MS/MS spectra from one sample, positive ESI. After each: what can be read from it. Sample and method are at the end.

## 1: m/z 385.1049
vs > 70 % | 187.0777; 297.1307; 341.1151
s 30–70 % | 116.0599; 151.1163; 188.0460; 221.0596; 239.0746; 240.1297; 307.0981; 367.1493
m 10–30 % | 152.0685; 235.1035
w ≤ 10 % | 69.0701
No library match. Formula: undetermined. Losses from the precursor: CO2 to 341.1151. Low-mass fragments fit 69.0701 C5H9+. Retention time: 1013 s.

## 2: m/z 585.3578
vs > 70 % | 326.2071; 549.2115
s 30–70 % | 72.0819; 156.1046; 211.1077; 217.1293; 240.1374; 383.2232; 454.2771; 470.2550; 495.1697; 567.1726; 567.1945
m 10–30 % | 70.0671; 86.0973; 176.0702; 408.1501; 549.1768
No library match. Formula: undetermined. Low-mass fragments fit 86.0973 C5H12N+, 72.0819 C4H10N+. Often a marker: 86.0973 (leucine or isoleucine immonium); isomers are possible. Retention time: 1013 s.

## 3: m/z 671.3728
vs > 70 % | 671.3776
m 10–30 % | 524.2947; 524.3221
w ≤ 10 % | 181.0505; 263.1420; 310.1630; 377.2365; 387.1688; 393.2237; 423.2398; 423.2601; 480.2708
Ion formula probably C32H52N6NaO8+. This ion alone may not settle the call. Estimated probability 0.52. Retention time: 1013 s.
Fragment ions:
  671.3776: C32H52N6NaO8+ precursor
  387.1688: C19H23N4O5+

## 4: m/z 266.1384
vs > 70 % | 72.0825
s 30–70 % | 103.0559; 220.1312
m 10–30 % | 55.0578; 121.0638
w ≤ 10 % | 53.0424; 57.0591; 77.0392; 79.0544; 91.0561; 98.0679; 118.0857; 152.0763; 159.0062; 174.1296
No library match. Formula: undetermined. Low-mass fragments fit 118.0857 C5H12NO2+, 79.0544 C6H7+, 77.0392 C6H5+. Retention time: 1014 s.

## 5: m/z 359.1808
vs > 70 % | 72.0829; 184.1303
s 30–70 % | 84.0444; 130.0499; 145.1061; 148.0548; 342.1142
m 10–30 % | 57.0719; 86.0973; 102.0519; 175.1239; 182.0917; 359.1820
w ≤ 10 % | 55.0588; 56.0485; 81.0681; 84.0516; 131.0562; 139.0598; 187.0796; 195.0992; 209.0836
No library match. Formula: undetermined. Low-mass fragments fit 130.0499 C5H8NO3+, 86.0973 C5H12N+, 84.0444 C4H6NO+, 56.0485 C3H6N+. Often a marker: 86.0973 (leucine or isoleucine immonium), 84.0444 (glutamate or glutamine fragment); isomers are possible. Retention time: 1015 s.

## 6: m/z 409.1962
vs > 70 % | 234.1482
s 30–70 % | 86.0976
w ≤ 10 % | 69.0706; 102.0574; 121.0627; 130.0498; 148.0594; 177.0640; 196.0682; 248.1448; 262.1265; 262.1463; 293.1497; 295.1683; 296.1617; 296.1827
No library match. Formula: undetermined. Low-mass fragments fit 86.0976 C5H12N+. Often a marker: 86.0976 (leucine or isoleucine immonium); isomers are possible. Retention time: 1016 s.

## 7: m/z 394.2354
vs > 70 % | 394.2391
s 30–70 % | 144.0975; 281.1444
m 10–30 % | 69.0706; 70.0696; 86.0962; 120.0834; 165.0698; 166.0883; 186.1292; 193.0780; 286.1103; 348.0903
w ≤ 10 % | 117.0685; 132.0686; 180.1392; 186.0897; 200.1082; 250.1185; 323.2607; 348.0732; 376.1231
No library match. Formula: undetermined. Low-mass fragments fit 86.0962 C5H12N+, 69.0706 C5H9+. Often a marker: 86.0962 (leucine or isoleucine immonium); isomers are possible. Retention time: 1017 s.

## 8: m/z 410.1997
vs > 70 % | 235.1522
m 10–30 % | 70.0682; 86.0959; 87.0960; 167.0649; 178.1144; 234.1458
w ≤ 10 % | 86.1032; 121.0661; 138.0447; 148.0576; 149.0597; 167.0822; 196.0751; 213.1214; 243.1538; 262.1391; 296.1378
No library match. Formula: undetermined. Losses from the precursor: C12H20O10 to 86.0959. Low-mass fragments fit 86.0959 C5H12N+. Often a marker: 86.0959 (leucine or isoleucine immonium); isomers are possible. Retention time: 1018 s.

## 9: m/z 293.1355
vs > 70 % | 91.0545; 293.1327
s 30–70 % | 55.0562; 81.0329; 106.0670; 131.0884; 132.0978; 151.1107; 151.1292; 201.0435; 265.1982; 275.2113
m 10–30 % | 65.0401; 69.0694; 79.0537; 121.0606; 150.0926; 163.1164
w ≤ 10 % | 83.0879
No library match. Formula: undetermined. Low-mass fragments fit 91.0545 C7H7+, 79.0537 C6H7+, 69.0694 C5H9+. Often a marker: 91.0545 (benzyl or tropylium); isomers are possible. Retention time: 1019 s.

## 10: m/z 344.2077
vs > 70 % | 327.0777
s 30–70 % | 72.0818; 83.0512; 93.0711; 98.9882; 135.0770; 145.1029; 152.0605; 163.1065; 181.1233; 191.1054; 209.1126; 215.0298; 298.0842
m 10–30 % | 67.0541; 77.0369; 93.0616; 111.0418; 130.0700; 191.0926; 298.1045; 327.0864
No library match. Formula: undetermined. Low-mass fragments fit 72.0818 C4H10N+, 67.0541 C5H7+. Retention time: 1019 s.

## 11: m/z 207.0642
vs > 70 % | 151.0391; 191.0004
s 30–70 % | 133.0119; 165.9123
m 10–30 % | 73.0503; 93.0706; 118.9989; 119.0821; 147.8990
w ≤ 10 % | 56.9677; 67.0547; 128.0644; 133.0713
Ion formula probably C11H11O4+. Retention time: 1021 s.

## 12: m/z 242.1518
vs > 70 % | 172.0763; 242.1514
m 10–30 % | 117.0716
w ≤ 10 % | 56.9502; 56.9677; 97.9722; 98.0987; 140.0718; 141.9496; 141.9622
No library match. Candidate ion formulas, none certain: C16H20NO+ (31% of fragment height). Low-mass fragments fit 140.0718 C7H10NO2+. Retention time: 1021 s.

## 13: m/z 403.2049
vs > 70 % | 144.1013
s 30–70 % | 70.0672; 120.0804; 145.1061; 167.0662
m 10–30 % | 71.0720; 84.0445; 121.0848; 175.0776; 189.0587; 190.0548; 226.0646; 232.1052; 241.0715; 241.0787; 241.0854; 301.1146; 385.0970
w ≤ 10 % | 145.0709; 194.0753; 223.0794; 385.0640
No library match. Formula: undetermined. Low-mass fragments fit 120.0804 C8H10N+, 84.0445 C4H6NO+. Often a marker: 120.0804 (phenylalanine immonium); isomers are possible. Retention time: 1022 s.

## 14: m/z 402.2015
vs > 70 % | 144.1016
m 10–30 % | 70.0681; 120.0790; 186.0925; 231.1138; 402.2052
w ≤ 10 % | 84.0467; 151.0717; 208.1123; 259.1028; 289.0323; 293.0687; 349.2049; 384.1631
Ion formula probably C21H28N3O5+. Estimated probability 0.69. Retention time: 1023 s.
Fragment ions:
  402.2052: C21H28N3O5+ precursor
  231.1138: C13H15N2O2+ (C8H13NO3 lost)
  186.0925: C12H12NO+
  144.1016: C7H14NO2+

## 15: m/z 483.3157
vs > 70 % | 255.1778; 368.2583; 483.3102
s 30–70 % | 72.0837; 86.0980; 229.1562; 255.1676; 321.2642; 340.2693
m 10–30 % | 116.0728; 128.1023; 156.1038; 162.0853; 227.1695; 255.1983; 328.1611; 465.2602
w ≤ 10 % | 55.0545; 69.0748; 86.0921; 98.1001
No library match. Formula: undetermined. Losses from the precursor: C6H10O5 to 321.2642. Low-mass fragments fit 55.0545 C4H7+. Retention time: 1024 s.

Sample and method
Source given for the study: vinegar
Instrument: Agilent 5977B,  TripleTOF5600
This injection: material: commercial vinegar
Dataset: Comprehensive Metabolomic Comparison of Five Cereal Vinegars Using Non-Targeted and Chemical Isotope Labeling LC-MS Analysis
